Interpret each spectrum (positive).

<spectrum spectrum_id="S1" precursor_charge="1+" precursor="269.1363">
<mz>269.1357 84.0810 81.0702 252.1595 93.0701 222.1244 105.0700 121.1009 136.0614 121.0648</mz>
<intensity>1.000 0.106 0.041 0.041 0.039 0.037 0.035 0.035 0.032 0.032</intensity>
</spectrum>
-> Low-mass fragments fit 121.1009 C9H13+, 105.0700 C8H9+, 93.0701 C7H9+, 84.0810 C5H10N+, 81.0702 C6H9+. Possible markers: 84.0810 (lysine or pipecolate immonium). RT = 2.7 min

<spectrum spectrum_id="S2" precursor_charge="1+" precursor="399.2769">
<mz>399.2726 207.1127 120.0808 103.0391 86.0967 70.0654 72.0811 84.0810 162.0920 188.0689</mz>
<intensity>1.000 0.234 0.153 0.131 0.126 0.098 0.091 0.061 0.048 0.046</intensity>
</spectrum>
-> Low-mass fragments fit 120.0808 C8H10N+, 103.0391 C4H7O3+, 86.0967 C5H12N+, 84.0810 C5H10N+, 72.0811 C4H10N+, 70.0654 C4H8N+. Possible markers: 120.0808 (phenylalanine immonium), 86.0967 (leucine or isoleucine immonium), 84.0810 (lysine or pipecolate immonium). RT = 2.7 min

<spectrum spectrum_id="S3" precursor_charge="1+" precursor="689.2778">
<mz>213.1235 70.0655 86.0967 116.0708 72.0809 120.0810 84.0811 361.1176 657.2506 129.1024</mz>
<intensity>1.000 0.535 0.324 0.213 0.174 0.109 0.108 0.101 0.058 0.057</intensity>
<annotation>"" "C4H8N+" "C5H12N+" "C5H10NO2+" "C4H10N+" "C8H10N+" "C5H10N+" "" "C33H38N4NaO9+ (loss of CH4O)" "C6H13N2O+"</annotation>
</spectrum>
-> Ion formula probably C34H42N4NaO10+. This ion alone may not settle the call. RT = 2.7 min

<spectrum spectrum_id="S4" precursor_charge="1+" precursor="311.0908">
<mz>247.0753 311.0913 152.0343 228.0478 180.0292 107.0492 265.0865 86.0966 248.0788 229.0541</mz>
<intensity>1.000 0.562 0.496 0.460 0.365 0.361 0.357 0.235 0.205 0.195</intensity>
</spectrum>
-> Reads as calcium adduct ion (CaC12H19N2O5+). RT = 2.7 min

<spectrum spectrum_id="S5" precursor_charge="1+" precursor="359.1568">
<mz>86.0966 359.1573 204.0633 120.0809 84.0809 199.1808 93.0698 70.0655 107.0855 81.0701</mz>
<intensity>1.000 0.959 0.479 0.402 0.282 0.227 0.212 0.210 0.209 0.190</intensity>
<annotation>"C5H12N+" "C17H24N2NaO5+ precursor" "C9H11NNaO3+ (loss of C8H13NO2)" "C8H10N+" "C5H10N+" "" "C7H9+" "C4H8N+" "C8H11+" "C6H9+"</annotation>
</spectrum>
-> C17H24N2NaO5+; most likely C17H24N2O5 as [M+Na]+. No structure assigned. A better scan would help confirm this. RT = 2.7 min

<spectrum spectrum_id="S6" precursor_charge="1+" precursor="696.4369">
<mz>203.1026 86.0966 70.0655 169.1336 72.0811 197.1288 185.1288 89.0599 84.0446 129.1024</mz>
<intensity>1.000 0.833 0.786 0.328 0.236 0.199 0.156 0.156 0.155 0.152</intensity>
<annotation>"" "" "" "" "" "" "" "C4H9O2+" "" ""</annotation>
</spectrum>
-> The ion is C30H66NO16+. Likely class: Organooxygen compounds. A better scan would help confirm this. RT = 2.7 min

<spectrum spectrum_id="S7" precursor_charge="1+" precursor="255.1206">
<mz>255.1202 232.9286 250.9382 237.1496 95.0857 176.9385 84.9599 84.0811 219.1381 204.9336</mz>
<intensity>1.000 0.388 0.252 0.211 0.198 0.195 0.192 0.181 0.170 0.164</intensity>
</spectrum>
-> Low-mass fragments fit 95.0857 C7H11+, 84.0811 C5H10N+. Possible markers: 84.0811 (lysine or pipecolate immonium). RT = 2.7 min

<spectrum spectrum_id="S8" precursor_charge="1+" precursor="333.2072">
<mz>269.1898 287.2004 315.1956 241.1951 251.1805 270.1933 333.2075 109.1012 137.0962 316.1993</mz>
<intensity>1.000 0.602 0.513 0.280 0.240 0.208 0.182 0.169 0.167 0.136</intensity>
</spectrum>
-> Losses from the precursor: H2O to 315.1956, CH2O2 to 287.2004, CH2O2 + H2O to 269.1898. Low-mass fragments fit 109.1012 C8H13+. RT = 2.7 min

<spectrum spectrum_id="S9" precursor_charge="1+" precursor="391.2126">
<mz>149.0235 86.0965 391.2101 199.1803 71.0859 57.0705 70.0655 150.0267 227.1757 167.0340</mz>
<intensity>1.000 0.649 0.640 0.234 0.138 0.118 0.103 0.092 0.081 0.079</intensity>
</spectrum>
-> Low-mass fragments fit 86.0965 C5H12N+, 71.0859 C5H11+, 70.0655 C4H8N+, 57.0705 C4H9+. Possible markers: 86.0965 (leucine or isoleucine immonium). RT = 2.7 min

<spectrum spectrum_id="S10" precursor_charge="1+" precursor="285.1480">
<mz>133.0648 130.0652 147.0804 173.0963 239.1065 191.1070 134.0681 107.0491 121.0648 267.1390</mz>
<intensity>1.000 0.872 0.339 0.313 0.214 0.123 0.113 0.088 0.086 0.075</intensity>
<annotation>"C9H9O+ (loss of C9H12O2)" "" "C10H11O+ (loss of C8H10O2)" "C12H13O+ (loss of C6H8O2)" "C16H15O2+ (loss of C2H6O)" "C12H15O2+ (loss of C6H6O)" "" "C7H7O+ (loss of C11H14O2)" "C8H9O+ (loss of C10H12O2)" "C18H19O2+ (loss of H2O)"</annotation>
</spectrum>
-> C18H21O3+; most likely C18H20O3 as [M+H]+. No structure assigned. RT = 2.7 min.
Candidates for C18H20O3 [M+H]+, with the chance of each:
0.10 CC1c2cc(CCCO)ccc2OC1c1ccc(O)cc1
0.04 CC(O)Cc1ccc2c(c1)C(C)C(c1ccc(O)cc1)O2
0.86 something else

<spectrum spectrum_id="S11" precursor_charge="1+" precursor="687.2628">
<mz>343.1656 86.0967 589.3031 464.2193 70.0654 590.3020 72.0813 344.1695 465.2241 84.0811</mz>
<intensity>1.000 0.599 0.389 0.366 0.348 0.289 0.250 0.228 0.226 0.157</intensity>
<annotation>"" "C5H12N+" "" "" "C4H8N+" "" "C4H10N+" "" "" "C5H10N+"</annotation>
</spectrum>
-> Ion formula probably C34H40N4NaO10+. This ion alone may not settle the call. RT = 2.7 min

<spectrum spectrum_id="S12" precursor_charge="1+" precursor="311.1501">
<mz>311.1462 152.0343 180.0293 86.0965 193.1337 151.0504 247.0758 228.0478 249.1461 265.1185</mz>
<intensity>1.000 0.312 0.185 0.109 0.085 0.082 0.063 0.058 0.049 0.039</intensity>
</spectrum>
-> Low-mass fragments fit 86.0965 C5H12N+. Possible markers: 86.0965 (leucine or isoleucine immonium). RT = 2.7 min

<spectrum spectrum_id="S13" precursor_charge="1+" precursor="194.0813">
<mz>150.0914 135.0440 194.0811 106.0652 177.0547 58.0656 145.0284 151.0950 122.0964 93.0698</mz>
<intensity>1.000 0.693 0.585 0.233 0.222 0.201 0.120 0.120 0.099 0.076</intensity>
<annotation>"C9H12NO+ (loss of CO2)" "C8H7O2+ (loss of C2H5NO)" "C10H12NO3+ precursor" "C7H8N+ (loss of C3H4O3)" "C10H9O3+ (loss of NH3)" "C3H8N+ (loss of C7H4O3)" "C9H5O2+ (loss of CH7NO)" "" "C8H12N+ (loss of C2O3)" "C7H9+ (loss of C3H3NO3)"</annotation>
</spectrum>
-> Ion formula probably C10H12NO3+. RT = 2.7 min

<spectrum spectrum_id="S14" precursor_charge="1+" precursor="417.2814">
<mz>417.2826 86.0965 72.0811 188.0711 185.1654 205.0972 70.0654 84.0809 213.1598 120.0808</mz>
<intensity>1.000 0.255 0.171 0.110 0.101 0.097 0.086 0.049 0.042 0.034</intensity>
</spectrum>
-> Low-mass fragments fit 120.0808 C8H10N+, 86.0965 C5H12N+, 84.0809 C5H10N+, 72.0811 C4H10N+, 70.0654 C4H8N+. Possible markers: 86.0965 (leucine or isoleucine immonium), 84.0809 (lysine or pipecolate immonium), 70.0654 (proline immonium). RT = 2.7 min

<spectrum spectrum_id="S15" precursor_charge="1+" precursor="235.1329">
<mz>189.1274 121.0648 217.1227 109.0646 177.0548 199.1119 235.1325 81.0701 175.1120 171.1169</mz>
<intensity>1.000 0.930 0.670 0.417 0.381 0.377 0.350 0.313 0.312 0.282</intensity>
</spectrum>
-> Losses from the precursor: H2O to 217.1227, 2 H2O to 199.1119, CH2O2 to 189.1274, C2H4O2 to 175.1120. Low-mass fragments fit 171.1169 C13H15+, 81.0701 C6H9+. RT = 2.7 min

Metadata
Organism or sample type: Mus musculus
Mass spectrometer: Q Exactive
Study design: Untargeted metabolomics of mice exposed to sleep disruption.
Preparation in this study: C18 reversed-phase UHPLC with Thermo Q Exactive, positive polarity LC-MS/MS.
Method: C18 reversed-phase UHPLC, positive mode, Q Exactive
Treatment: sleep disruption (group not specified)
Strain: C57BL/6N
Title: ONR MouseStudy
Tags: Sleep disruption
MassIVE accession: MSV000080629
